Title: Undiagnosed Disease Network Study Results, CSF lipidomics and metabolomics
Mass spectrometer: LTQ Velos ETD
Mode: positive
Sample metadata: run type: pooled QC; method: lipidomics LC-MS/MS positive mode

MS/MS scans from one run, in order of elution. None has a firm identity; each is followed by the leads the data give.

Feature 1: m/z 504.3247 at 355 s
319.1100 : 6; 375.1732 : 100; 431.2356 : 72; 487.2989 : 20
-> Neutral losses: NH3 to 487.2989. Ion formula probably C29H47NO4P+.
Possible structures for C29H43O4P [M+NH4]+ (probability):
- CC(C)(C)c1cc2c(c(C(C)(C)C)c1)OP(=O)(O)Oc1c(cc(C(C)(C)C)cc1C(C)(C)C)C2, p=47%
- something else, p=53%

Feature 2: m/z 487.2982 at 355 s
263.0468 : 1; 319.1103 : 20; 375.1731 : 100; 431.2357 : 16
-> Neutral losses: C4H8 to 431.2357. Fragment formulas: 431.2357 C25H36O4P+, 375.1731 C21H28O4P+, 319.1103 C17H20O4P+. Tentatively CC(C)(C)c1cc2c(c(C(C)(C)C)c1)OP(=O)(O)Oc1c(cc(C(C)(C)C)cc1C(C)(C)C)C2 (C29H43O4P, [M+H]+). Likely class: Organic phosphoric acids and derivatives.
Possible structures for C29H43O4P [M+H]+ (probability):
- CC(C)(C)c1cc2c(c(C(C)(C)C)c1)OP(=O)(O)Oc1c(cc(C(C)(C)C)cc1C(C)(C)C)C2, p=54%
- CC(C)(C)c1ccc2c(C(C)(C)C)c1Cc1c(C(C)(C)C)ccc(c1C(C)(C)C)OP(=O)(O)O2, p=4%
- COP1(=O)Oc2c(cc(C(C)(C)C)cc2C(C)(C)C)-c2cc(C(C)(C)C)cc(C(C)(C)C)c2O1, p=4%
- CC(C)(C)c1cc2c(c(C(C)(C)C)c1)Cc1c(cc(C(C)(C)C)cc1C(C)(C)C)OP(=O)(O)O2, p=4%
- something else, p=34%

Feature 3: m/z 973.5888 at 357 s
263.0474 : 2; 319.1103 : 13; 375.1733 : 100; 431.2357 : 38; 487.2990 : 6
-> Ion formula probably C58H87O8P2+.
Possible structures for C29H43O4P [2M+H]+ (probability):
- CC(C)(C)c1cc2c(c(C(C)(C)C)c1)OP(=O)(O)Oc1c(cc(C(C)(C)C)cc1C(C)(C)C)C2, p=30%
- something else, p=70%

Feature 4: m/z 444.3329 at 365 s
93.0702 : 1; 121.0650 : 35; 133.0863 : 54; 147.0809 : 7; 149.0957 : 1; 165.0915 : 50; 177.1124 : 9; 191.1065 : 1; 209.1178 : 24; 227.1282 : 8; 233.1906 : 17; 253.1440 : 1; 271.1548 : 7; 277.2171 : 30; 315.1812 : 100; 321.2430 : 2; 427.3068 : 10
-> [M+NH4]+ of C24H42O6, probably CC(C)(C)CC(C)(C)c1ccc(OCCOCCOCCOCCOCCO)cc1.
Possible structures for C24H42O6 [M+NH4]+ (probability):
- CC(C)(C)CC(C)(C)c1ccc(OCCOCCOCCOCCOCCO)cc1, p=71%
- CCCCCC(C)(C)c1ccc(OCCOCCOCCOCCOCCO)cc1, p=4%
- something else, p=25%

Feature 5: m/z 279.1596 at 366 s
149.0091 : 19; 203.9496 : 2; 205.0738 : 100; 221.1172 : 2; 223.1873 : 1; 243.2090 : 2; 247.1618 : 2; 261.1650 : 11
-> Composition C16H23O4+; not identified further. This scan alone may not settle the call. Some main peaks are unassigned, so the spectrum may be mixed.

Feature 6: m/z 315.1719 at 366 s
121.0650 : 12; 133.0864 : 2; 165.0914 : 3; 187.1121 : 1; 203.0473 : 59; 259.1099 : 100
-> Neutral losses: C4H8 to 259.1099. Fragments: 259.1099 C12H20O4P+, 203.0473 C8H12O4P+, 121.0650 C8H9O+. C16H28O4P+; most likely C16H27O4P as [M+H]+. No structure assigned.

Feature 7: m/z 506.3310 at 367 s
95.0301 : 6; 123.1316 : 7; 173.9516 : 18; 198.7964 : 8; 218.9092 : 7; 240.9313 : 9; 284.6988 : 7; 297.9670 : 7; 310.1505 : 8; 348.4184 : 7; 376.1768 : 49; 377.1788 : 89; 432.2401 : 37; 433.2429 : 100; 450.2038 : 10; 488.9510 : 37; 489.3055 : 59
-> Neutral losses: NH3 to 489.3055. Ion formula probably C29H47NO4P+. What was isolated is the M+2 isotope of that ion.

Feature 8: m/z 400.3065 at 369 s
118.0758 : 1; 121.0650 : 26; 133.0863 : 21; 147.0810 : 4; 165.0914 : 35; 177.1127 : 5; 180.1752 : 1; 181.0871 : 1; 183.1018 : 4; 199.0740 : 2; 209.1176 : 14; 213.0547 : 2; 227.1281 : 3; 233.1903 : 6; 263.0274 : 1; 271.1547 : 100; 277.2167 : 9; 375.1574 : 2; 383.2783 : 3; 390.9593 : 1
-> Tentatively Triton X-45(n=4), CC(C)(C)CC(C)(C)c1ccc(OCCOCCOCCOCCO)cc1 (C22H38O5, [M+NH4]+).
Possible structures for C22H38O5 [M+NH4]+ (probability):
- Triton X-45(n=4), CC(C)(C)CC(C)(C)c1ccc(OCCOCCOCCOCCO)cc1, p=64%
- CCCCCC(C)(C)c1ccc(OCCOCCOCCOCCO)cc1, p=4%
- something else, p=32%

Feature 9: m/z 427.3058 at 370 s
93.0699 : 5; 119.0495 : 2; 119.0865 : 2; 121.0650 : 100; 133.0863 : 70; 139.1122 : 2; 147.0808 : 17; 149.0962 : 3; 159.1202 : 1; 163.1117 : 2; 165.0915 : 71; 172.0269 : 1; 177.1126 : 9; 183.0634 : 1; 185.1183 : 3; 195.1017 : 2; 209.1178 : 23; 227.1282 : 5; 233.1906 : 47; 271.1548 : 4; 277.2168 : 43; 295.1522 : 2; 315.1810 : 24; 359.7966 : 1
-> Tentatively CC(C)(C)CC(C)(C)c1ccc(OCCOCCOCCOCCOCCO)cc1 (C24H42O6, [M+H]+). Likely class: Benzene and substituted derivatives.
Possible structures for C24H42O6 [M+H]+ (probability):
- CC(C)(C)CC(C)(C)c1ccc(OCCOCCOCCOCCOCCO)cc1, p=69%
- CCCCCC(C)(C)c1ccc(OCCOCCOCCOCCOCCO)cc1, p=4%
- something else, p=27%

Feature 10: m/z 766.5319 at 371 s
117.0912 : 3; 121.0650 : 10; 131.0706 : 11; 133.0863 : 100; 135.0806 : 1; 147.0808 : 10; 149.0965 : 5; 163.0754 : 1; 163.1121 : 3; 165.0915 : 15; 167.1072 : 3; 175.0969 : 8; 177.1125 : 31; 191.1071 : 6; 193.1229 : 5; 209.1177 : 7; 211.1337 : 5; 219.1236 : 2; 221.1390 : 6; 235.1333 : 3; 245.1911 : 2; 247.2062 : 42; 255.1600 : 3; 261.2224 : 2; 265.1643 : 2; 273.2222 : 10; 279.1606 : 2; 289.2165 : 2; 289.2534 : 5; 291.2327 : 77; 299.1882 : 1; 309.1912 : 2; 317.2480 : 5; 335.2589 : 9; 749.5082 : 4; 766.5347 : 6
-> Fragments: 291.2327 C19H31O2+, 133.0863 C6H13O3+. Tentatively CCCCCCCCCc1ccc(OCCOCCOCCOCCOCCOCCOCCOCCOCCOCCOCCOCCO)cc1 or a related isomer (C39H72O13, [M+NH4]+). Likely class: Phenol ethers.
Possible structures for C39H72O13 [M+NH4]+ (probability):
- CCCCCCCCCc1ccc(OCCOCCOCCOCCOCCOCCOCCOCCOCCOCCOCCOCCO)cc1, p=36%
- CCC(C)CCC(CC)c1ccc(OCCOCCOCCOCCOCCOCCOCCOCCOCCOCCOCCOCCO)cc1, p=4%
- CCCCCCC(C)(C)c1ccc(OCCOCCOCCOCCOCCOCCOCCOCCOCCOCCOCCOCCO)cc1, p=3%
- something else, p=57%

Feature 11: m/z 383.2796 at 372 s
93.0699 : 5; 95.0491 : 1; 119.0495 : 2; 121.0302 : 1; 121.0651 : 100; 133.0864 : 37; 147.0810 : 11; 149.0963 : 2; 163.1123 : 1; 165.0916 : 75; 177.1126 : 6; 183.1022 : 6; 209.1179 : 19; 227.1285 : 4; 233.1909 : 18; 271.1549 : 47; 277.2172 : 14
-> [M+H]+ of C22H38O5, probably Triton X-45(n=4), CC(C)(C)CC(C)(C)c1ccc(OCCOCCOCCOCCO)cc1. Likely class: Benzene and substituted derivatives.
Possible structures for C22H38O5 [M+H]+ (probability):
- Triton X-45(n=4), CC(C)(C)CC(C)(C)c1ccc(OCCOCCOCCOCCO)cc1, p=75%
- something else, p=25%

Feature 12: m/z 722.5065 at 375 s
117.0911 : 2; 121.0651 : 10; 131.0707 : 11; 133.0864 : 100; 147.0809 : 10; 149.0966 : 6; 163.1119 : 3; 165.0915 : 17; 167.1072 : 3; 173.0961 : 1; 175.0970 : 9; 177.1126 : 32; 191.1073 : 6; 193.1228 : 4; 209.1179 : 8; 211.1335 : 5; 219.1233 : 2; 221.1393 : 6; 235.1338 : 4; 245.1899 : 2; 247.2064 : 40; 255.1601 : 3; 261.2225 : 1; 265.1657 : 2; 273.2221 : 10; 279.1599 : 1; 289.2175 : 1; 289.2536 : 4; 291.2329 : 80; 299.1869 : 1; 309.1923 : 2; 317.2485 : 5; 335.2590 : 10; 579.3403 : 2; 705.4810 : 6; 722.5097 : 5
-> Tentatively CCCCCCCCCc1ccc(OCCOCCOCCOCCOCCOCCOCCOCCOCCOCCOCCO)cc1 or a related isomer (C37H68O12, [M+NH4]+). Likely class: Phenol ethers.
Possible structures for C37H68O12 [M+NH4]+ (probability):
- CCCCCCCCCc1ccc(OCCOCCOCCOCCOCCOCCOCCOCCOCCOCCOCCO)cc1, p=39%
- CCCCCCC(C)(C)c1ccc(OCCOCCOCCOCCOCCOCCOCCOCCOCCOCCOCCO)cc1, p=5%
- CCC(C)CCC(CC)c1ccc(OCCOCCOCCOCCOCCOCCOCCOCCOCCOCCOCCO)cc1, p=5%
- CCCCCC(C)(CC)c1ccc(OCCOCCOCCOCCOCCOCCOCCOCCOCCOCCOCCO)cc1, p=4%
- something else, p=47%

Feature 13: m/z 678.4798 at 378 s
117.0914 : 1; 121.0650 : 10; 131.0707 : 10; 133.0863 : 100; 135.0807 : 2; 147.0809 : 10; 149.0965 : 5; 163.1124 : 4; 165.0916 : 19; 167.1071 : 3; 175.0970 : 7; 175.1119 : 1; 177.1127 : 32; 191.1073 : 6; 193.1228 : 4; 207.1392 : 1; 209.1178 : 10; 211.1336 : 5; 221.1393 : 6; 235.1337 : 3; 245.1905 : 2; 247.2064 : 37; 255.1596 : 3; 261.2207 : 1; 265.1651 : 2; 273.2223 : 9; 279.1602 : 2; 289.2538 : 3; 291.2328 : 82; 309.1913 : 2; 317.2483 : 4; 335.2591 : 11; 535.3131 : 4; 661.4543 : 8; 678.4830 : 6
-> Tentatively CCCCCCCCCc1ccc(OCCOCCOCCOCCOCCOCCOCCOCCOCCOCCO)cc1 or a related isomer (C35H64O11, [M+NH4]+). Likely class: Phenol ethers.
Possible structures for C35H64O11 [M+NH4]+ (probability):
- CCCCCCCCCc1ccc(OCCOCCOCCOCCOCCOCCOCCOCCOCCOCCO)cc1, p=34%
- CC(C)CC(C)CC(C)c1ccc(OCCOCCOCCOCCOCCOCCOCCOCCOCCOCCO)cc1, p=6%
- CCC(C)CCC(CC)c1ccc(OCCOCCOCCOCCOCCOCCOCCOCCOCCOCCO)cc1, p=6%
- CCCCCCC(C)(C)c1ccc(OCCOCCOCCOCCOCCOCCOCCOCCOCCOCCO)cc1, p=4%
- CC(C)CCCCCCc1ccc(OCCOCCOCCOCCOCCOCCOCCOCCOCCOCCO)cc1, p=3%
- something else, p=47%

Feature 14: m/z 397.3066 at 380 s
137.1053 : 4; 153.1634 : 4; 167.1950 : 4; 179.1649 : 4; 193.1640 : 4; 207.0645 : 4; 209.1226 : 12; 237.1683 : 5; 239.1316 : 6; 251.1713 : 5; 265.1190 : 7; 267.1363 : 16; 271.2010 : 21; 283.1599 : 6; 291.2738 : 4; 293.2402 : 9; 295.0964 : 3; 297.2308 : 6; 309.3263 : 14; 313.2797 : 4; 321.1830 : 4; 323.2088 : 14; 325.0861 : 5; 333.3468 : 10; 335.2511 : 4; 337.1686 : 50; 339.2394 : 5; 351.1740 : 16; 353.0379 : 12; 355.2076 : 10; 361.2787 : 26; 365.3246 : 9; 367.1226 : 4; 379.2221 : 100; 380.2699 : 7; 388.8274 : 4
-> Ion formula probably C22H41N2O4+. Another ion of the same compound would help confirm this. Some main peaks are unassigned, so the spectrum may be mixed.

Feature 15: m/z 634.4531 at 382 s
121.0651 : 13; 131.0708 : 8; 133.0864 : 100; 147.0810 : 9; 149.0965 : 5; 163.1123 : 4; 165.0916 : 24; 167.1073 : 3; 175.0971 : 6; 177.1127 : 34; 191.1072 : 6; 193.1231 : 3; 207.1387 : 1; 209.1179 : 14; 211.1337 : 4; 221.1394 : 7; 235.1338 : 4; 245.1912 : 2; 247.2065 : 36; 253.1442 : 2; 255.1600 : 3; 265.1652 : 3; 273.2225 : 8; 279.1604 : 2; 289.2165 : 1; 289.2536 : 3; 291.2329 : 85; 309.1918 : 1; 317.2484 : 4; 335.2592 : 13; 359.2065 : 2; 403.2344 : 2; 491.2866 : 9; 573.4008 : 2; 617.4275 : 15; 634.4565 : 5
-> Neutral losses: NH3 to 617.4275. Tentatively Nonoxynol-9, CCCCCCCCCc1ccc(OCCOCCOCCOCCOCCOCCOCCOCCOCCO)cc1 (C33H60O10, [M+NH4]+). Likely class: Phenol ethers.
Possible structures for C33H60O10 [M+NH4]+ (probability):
- Nonoxynol-9, CCCCCCCCCc1ccc(OCCOCCOCCOCCOCCOCCOCCOCCOCCO)cc1, p=52%
- CCC(C)CCC(CC)c1ccc(OCCOCCOCCOCCOCCOCCOCCOCCOCCO)cc1, p=7%
- CCC(C)CC(C)(CC)c1ccc(OCCOCCOCCOCCOCCOCCOCCOCCOCCO)cc1, p=6%
- CCCCCCC(C)(C)c1ccc(OCCOCCOCCOCCOCCOCCOCCOCCOCCO)cc1, p=5%
- something else, p=30%

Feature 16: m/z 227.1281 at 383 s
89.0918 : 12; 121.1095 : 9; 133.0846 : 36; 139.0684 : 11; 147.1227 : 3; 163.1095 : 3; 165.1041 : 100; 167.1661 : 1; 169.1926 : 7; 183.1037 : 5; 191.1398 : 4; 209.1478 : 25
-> Composition C12H19O4+; not identified further. This scan alone may not settle the call. Some main peaks are unassigned, so the spectrum may be mixed.
